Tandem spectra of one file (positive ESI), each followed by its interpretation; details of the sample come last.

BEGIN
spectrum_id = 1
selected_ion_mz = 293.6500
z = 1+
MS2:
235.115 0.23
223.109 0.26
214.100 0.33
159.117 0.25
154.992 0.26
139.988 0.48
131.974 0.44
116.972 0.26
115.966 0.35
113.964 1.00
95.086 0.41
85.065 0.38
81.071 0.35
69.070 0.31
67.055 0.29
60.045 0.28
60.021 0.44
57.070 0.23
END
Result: Small ions: 81.071 C6H9+, 69.070 C5H9+, 67.055 C5H7+, 60.045 C2H6NO+, 57.070 C4H9+. No formula scored well. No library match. RT 249 s.

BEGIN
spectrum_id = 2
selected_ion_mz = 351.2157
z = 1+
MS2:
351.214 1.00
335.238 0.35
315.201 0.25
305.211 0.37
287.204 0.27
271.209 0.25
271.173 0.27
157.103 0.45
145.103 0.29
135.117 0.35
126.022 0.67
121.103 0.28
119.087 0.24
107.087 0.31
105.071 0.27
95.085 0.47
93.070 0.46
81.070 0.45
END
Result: Ion formula C20H31O5+; adduct and structure open. A better scan would help confirm this. RT 251 s.

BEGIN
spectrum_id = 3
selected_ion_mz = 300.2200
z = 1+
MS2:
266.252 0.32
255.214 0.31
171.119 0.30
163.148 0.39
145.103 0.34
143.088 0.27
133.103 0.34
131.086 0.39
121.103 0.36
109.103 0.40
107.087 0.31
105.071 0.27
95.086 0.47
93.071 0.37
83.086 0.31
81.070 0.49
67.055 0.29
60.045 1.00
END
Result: Small ions: 163.148 C12H19+, 95.086 C7H11+, 93.071 C7H9+, 83.086 C6H11+, 81.070 C6H9+, 67.055 C5H7+, 60.045 C2H6NO+. No formula scored well. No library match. RT 256 s.

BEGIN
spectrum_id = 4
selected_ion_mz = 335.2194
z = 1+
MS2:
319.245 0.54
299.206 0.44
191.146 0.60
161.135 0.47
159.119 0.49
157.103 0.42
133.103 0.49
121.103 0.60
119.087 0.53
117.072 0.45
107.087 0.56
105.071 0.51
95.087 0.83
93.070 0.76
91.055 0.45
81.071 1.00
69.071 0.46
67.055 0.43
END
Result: Ion formula probably C20H31O4+. Much of the strong signal is not assigned to this ion. RT 257 s.

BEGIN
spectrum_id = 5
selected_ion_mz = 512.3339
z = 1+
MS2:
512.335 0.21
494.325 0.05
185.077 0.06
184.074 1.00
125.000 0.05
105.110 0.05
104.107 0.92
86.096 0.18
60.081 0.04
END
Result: Ion formula probably C24H51NO8P+. Another ion of the same compound would help confirm this. RT 265 s.
Annotated peaks: 125.000 = C2H6O4P+ | 184.074 = C5H15NO4P+ | 494.325 = C24H49NO7P+ (loss of H2O) | 512.335 = C24H51NO8P+ (precursor)

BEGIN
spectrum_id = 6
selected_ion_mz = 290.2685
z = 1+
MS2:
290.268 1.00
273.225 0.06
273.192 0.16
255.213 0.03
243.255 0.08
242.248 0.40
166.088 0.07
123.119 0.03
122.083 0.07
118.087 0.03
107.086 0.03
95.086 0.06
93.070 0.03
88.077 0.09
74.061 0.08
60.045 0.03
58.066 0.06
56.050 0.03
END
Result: Ion formula probably C16H36NO3+. RT 266 s.
Ranked candidates for C16H32O3 [M+NH4]+: 16-hydroxypalmitic acid, O=C(O)CCCCCCCCCCCCCCCO, p=0.21 | hydroxyhexadecanoate, CCCCCCCCCCCCCCC(O)C(=O)O, p=0.04 | other, p=0.75
Annotated peaks: 56.050 = C3H6N+ | 58.066 = C3H8N+ | 60.045 = C2H6NO+ | 74.061 = C3H8NO+ | 88.077 = C4H10NO+ | 93.070 = C7H9+ | 95.086 = C7H11+ | 107.086 = C8H11+ | 118.087 = C5H12NO2+ | 242.248 = C15H32NO+ (loss of CH4O2) | 290.268 = C16H36NO3+ (precursor)

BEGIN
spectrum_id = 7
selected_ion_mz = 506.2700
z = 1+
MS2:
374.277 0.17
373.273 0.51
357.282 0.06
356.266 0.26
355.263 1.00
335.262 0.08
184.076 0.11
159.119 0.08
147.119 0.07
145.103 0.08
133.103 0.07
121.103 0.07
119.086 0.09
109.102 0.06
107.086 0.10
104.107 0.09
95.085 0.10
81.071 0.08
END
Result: Small ions: 119.086 C9H11+, 109.102 C8H13+, 107.086 C8H11+, 104.107 C5H14NO+, 95.085 C7H11+, 81.071 C6H9+. No formula scored well. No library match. RT 268 s.

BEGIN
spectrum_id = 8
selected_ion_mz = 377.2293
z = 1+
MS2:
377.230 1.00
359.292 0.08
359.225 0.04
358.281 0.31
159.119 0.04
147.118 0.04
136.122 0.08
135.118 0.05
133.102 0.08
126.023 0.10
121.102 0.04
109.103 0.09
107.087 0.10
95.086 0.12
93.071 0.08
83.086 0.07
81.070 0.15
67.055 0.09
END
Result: Small ions: 135.118 C10H15+, 121.102 C9H13+, 107.087 C8H11+, 95.086 C7H11+, 93.071 C7H9+, 83.086 C6H11+, 81.070 C6H9+, 67.055 C5H7+. No formula scored well. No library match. RT 269 s.

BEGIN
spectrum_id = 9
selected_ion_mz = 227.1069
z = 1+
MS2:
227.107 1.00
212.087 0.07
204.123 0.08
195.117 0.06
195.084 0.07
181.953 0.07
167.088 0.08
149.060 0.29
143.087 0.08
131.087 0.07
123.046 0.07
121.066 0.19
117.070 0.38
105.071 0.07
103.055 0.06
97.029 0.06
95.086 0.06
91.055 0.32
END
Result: Tentatively Pinosylvin methyl ether, COc1cc(O)cc(C=Cc2ccccc2)c1 (C15H14O2, [M+H]+). RT 269 s.
Ranked candidates for C15H14O2 [M+H]+: Pinosylvin methyl ether, COc1cc(O)cc(C=Cc2ccccc2)c1, p=0.55 | C=C1C(OC)=CC(=O)C1C=Cc1ccccc1, p=0.04 | 5-methoxy-2-[(E)-2-phenylethenyl]phenol, COc1ccc(C=Cc2ccccc2)c(O)c1, p=0.03 | other, p=0.38
Annotated peaks: 91.055 = C7H7+ | 95.086 = C7H11+ | 97.029 = C5H5O2+ | 103.055 = C8H7+ | 117.070 = C9H9+ | 149.060 = C9H9O2+ (loss of C6H6) | 227.107 = C15H15O2+ (precursor)

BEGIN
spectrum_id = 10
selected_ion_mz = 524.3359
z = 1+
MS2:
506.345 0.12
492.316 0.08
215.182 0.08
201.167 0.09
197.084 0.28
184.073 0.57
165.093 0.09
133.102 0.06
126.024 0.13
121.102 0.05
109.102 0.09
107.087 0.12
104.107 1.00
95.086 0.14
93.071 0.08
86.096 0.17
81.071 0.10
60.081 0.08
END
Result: Small ions: 133.102 C10H13+, 121.102 C9H13+, 109.102 C8H13+, 107.087 C8H11+, 104.107 C5H14NO+, 95.086 C7H11+, 93.071 C7H9+, 86.096 C5H12N+, 81.071 C6H9+, 60.081 C3H10N+. Possible markers: 104.107 (choline). No formula scored well. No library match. RT 283 s.

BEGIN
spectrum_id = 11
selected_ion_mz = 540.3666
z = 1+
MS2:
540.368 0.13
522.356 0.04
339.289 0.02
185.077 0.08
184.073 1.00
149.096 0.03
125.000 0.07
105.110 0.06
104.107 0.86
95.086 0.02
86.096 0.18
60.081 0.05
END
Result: Likely formula C26H54NO8P ([M+H]+, ion C26H55NO8P+). RT 288 s.
Annotated peaks: 60.081 = C3H10N+ | 86.096 = C5H12N+ | 104.107 = C5H14NO+ | 125.000 = C2H6O4P+ | 184.073 = C5H15NO4P+ | 522.356 = C26H53NO7P+ (loss of H2O) | 540.368 = C26H55NO8P+ (precursor)

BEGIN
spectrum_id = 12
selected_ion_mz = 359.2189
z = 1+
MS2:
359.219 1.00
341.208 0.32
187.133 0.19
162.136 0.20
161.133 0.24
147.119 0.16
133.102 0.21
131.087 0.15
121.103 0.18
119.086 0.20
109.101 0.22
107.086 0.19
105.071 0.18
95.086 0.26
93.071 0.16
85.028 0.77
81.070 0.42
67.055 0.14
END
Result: Ion formula probably C20H32NaO4+. RT 290 s.
Ranked candidates for C20H32O4 [M+Na]+: Prostaglandin A1, CCCCCC(O)C=CC1C=CC(=O)C1CCCCCCC(=O)O, p=0.07 | PGB1, CCCCCC(O)C=CC1=C(CCCCCCC(=O)O)C(=O)CC1, p=0.03 | other, p=0.90
Annotated peaks: 67.055 = C5H7+ | 81.070 = C6H9+ | 85.028 = C4H5O2+ | 93.071 = C7H9+ | 95.086 = C7H11+ | 105.071 = C8H9+ | 107.086 = C8H11+ | 109.101 = C8H13+ | 119.086 = C9H11+ | 133.102 = C10H13+ | 161.133 = C12H17+ | 187.133 = C10H19O3+ | 341.208 = C20H30NaO3+ (loss of H2O) | 359.219 = C20H32NaO4+ (precursor)

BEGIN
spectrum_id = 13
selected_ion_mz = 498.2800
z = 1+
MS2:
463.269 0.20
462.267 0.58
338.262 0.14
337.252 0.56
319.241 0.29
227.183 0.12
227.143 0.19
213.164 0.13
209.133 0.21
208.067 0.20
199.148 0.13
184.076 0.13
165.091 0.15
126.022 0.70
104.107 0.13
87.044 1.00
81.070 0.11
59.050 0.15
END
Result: Small ions: 104.107 C5H14NO+, 87.044 C4H7O2+, 81.070 C6H9+, 59.050 C3H7O+. Ranked ion formulas (unconfirmed): C22H45NO9P+ (score 0.11, explains 92%); C26H45NO4PS+ (score 0.08, explains 100%). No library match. RT 297 s.

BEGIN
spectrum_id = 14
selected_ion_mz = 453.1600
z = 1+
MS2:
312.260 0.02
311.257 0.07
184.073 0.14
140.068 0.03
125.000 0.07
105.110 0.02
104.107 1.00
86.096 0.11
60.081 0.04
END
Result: Small ions: 104.107 C5H14NO+, 86.096 C5H12N+. Possible markers: 104.107 (choline). No formula scored well. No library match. RT 297 s.

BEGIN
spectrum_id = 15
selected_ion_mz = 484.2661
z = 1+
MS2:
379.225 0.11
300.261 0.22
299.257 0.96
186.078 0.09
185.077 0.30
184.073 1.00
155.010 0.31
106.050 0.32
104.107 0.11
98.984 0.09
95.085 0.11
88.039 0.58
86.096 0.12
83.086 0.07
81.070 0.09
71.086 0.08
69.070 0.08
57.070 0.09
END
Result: Tentatively the lipid LPS 15:0 (C21H42NO9P, [M+H]+). RT 298 s.
Annotated peaks: 57.070 = C4H9+ | 69.070 = C5H9+ | 71.086 = C5H11+ | 81.070 = C6H9+ | 83.086 = C6H11+ | 86.096 = C5H12N+ | 88.039 = C3H6NO2+ | 95.085 = C7H11+ | 98.984 = H4O4P+ | 104.107 = C5H14NO+ | 106.050 = C3H8NO3+ | 155.010 = C3H8O5P+ | 184.073 = C5H15NO4P+ | 299.257 = C18H35O3+ | 379.225 = C18H36O6P+

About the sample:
Organism: Mus musculus
Mass spectrometer: Q Exactive
Sample: genotype: Ldlr knockout; material: feces; health: healthy; method: RPLC positive mode Q Exactive; medium: high-fat diet; treatment: air (control); time: age 12.5 weeks
Data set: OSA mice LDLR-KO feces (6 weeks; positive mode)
